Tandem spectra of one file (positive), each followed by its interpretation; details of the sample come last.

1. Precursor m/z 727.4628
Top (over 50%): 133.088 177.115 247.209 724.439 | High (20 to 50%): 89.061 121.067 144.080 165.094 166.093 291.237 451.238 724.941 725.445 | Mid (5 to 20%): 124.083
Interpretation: Tentative composition C37H68NaO12+. This ion alone may not settle the call. Retention 6.9 min.

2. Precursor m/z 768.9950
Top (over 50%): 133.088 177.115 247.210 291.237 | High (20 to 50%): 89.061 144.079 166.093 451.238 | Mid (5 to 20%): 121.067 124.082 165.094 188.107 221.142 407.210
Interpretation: Small ions: 89.061 C4H9O2+. No confident formula. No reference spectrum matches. Retention 6.9 min.

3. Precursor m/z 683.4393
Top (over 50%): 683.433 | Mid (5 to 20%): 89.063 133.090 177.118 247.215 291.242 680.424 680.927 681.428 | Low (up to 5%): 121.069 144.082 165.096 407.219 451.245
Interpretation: Tentative composition C35H64NaO11+. This scan alone may not settle the call. Retention 7.0 min.

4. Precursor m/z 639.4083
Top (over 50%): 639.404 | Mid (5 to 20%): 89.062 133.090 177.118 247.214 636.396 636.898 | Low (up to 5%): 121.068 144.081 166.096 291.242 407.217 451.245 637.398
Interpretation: Tentative composition C33H60NaO10+. This scan alone may not settle the call. Retention 7.0 min.

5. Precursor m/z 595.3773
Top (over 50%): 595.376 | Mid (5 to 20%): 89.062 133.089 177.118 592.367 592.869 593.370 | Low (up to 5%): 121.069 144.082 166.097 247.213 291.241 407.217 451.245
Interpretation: Tentative composition C31H56NaO9+. This scan alone may not settle the call. Retention 7.0 min.

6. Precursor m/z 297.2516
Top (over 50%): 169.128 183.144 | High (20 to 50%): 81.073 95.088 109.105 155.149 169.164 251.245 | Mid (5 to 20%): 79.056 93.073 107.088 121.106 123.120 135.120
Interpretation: Mass differences fit CH2O2 to 251.245. No confident formula. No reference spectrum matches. Retention 7.1 min.

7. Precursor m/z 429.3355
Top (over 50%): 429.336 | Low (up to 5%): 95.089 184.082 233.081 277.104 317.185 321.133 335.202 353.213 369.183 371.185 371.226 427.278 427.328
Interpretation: No confident formula. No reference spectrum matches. Retention 7.1 min.

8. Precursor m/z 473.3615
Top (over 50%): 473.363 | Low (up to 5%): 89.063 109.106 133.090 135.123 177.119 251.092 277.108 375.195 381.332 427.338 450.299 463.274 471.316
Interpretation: Tentative composition C30H49O4+. This scan alone may not settle the call. Retention 7.1 min.

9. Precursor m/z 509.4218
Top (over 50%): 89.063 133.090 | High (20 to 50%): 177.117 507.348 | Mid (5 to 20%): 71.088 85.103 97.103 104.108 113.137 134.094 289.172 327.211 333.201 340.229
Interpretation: Small ions: 104.108 C5H14NO+, 97.103 C7H13+, 85.103 C6H13+. No confident formula. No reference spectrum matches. Retention 7.3 min.

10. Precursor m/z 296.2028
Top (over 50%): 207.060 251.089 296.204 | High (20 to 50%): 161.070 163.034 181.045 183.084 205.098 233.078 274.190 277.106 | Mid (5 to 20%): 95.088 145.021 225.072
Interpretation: No confident formula. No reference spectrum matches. Retention 7.5 min.

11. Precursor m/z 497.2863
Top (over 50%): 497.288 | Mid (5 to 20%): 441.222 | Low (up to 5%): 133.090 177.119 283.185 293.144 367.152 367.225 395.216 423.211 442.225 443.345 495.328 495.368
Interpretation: Mass differences fit C4H8 to 441.222. No confident formula. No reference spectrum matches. Retention 7.7 min.

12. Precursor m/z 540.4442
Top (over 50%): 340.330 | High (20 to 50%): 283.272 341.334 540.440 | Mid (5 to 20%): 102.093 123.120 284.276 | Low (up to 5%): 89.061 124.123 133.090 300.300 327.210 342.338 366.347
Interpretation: Tentative composition C28H62NO8+. This scan alone may not settle the call. Much of the strong signal is not assigned to this ion. Retention 7.7 min.

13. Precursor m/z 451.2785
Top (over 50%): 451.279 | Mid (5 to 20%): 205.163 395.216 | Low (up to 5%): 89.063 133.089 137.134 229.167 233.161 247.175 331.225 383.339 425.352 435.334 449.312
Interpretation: Tentative composition C27H40NaO4+. This ion alone may not settle the call. Retention 7.9 min.

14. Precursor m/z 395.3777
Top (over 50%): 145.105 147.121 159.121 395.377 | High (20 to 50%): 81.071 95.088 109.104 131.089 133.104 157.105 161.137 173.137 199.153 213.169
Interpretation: Small ions: 81.071 C6H9+. No confident formula. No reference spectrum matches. Retention 7.9 min.

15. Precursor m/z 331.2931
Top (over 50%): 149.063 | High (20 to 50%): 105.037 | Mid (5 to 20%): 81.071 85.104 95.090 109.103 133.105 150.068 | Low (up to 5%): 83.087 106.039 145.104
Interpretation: Small ions: 109.103 C8H13+, 81.071 C6H9+. No confident formula. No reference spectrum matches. Retention 8.0 min.

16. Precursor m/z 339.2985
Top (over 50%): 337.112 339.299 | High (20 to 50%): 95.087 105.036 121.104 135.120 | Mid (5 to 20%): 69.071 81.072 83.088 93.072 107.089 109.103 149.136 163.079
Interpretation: Small ions: 109.103 C8H13+, 95.087 C7H11+, 81.072 C6H9+, 69.071 C5H9+. No confident formula. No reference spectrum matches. Retention 8.0 min.

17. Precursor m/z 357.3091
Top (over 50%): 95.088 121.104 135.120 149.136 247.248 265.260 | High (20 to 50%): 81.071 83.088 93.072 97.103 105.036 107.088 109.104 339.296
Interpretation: Mass differences fit H2O to 339.296. Small ions: 81.071 C6H9+. No confident formula. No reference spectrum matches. Retention 8.0 min.

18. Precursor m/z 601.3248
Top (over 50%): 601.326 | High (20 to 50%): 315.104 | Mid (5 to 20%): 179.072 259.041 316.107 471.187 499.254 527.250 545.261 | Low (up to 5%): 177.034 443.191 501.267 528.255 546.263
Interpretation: Mass differences fit C4H8 to 545.261. Candidate ion formulas, none certain: C30H49O12+ 0.23. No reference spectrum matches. Retention 8.2 min.

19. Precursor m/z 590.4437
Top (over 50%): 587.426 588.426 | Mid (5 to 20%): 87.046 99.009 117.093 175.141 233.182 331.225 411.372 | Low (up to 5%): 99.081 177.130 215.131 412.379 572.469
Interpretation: Small ions: 117.093 C6H13O2+, 99.009 C4H3O3+, 87.046 C4H7O2+. Candidate ion formulas, none certain: C32H64NO6S+ 0.27. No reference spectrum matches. Retention 8.4 min.

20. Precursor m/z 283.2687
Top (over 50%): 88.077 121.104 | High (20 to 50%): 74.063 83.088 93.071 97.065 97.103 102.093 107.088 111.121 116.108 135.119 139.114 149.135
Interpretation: No confident formula. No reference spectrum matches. Retention 8.5 min.

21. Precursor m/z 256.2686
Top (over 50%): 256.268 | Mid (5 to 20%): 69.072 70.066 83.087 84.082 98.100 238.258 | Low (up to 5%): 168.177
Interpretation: Mass differences fit H2O to 238.258. Small ions: 168.177 C11H22N+, 69.072 C5H9+. No confident formula. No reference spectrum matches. Retention 8.7 min.

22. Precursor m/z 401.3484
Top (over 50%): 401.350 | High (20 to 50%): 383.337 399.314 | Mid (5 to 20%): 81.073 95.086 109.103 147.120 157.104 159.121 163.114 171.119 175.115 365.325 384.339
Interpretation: Mass differences fit H2O to 383.337, 2 H2O to 365.325. Small ions: 109.103 C8H13+, 95.086 C7H11+. No confident formula. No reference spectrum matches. Retention 8.9 min.

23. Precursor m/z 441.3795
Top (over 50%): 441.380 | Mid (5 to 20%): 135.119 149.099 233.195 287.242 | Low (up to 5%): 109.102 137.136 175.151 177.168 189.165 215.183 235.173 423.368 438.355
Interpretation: Mass differences fit H2O to 423.368. Small ions: 109.102 C8H13+. No confident formula. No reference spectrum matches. Retention 9.0 min.

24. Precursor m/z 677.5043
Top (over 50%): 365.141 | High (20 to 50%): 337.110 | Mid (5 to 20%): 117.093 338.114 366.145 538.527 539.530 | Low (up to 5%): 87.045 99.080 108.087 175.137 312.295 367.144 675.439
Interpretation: Tentative composition C37H70N2NaO7+. This scan alone may not settle the call. Retention 9.0 min.

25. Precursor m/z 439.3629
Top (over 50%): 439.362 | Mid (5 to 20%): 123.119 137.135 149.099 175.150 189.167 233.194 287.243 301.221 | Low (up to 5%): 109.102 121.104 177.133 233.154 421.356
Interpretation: The ion is C30H47O2+. This scan alone may not settle the call. Retention 9.1 min.

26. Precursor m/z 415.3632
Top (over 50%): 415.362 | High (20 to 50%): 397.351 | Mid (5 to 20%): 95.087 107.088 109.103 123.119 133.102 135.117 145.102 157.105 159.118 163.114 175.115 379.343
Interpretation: Likely formula C28H46O2 ([M+H]+, ion C28H47O2+). Likely class: Steroids and steroid derivatives. (p = 0.82). Retention 9.2 min.
Annotated peaks: m/z 95.087 C7H11+; m/z 123.119 C9H15+; m/z 133.102 C10H13+; m/z 135.117 C10H15+; m/z 145.102 C11H13+; m/z 159.118 C12H15+; m/z 163.114 C11H15O+; m/z 397.351 C28H45O+ (loss of H2O); m/z 415.362 C28H47O2+ precursor
Possible structures for C28H46O2 [M+H]+ (probability): CC(C)C(C)CCC(C)C1CCC2C3C(C=O)=C4CC(O)CCC4(C)C3CCC12C: 17%; 7-Ketocampesterol, CC(C)C(C)CCC(C)C1CCC2C3C(=O)C=C4CC(O)CCC4(C)C3CCC12C: 12%; CCC(CCCC1CCC2C3C(=O)C=C4CC(O)CCC4(C)C3CCC12C)C(C)C: 3%; not listed: 68%

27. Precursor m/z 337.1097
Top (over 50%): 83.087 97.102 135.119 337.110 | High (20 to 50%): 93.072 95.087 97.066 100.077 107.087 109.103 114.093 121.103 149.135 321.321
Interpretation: Small ions: 121.103 C9H13+, 109.103 C8H13+, 107.087 C8H11+, 97.102 C7H13+, 95.087 C7H11+, 93.072 C7H9+, 83.087 C6H11+. Candidate ion formulas, none certain: C19H18N2O2P+ 0.13. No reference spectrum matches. Retention 9.2 min.

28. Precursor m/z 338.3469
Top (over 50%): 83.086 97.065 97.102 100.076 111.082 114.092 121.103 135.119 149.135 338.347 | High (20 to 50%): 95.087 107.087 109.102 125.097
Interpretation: Small ions: 135.119 C10H15+, 121.103 C9H13+, 109.102 C8H13+, 107.087 C8H11+, 97.102 C7H13+, 95.087 C7H11+, 83.086 C6H11+. No confident formula. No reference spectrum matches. Retention 9.2 min.

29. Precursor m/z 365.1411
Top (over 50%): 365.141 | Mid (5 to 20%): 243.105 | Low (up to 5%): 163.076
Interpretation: Tentative composition C20H22NaO5+. This scan alone may not settle the call. Retention 9.2 min.

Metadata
Organism: Homo sapiens
MS platform: maXis
Preparation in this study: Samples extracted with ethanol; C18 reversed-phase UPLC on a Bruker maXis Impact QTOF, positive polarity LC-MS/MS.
Method: C18 RP-UPLC maXis Impact positive mode
Material: feces
Clinical group: healthy late preterm infant
Repository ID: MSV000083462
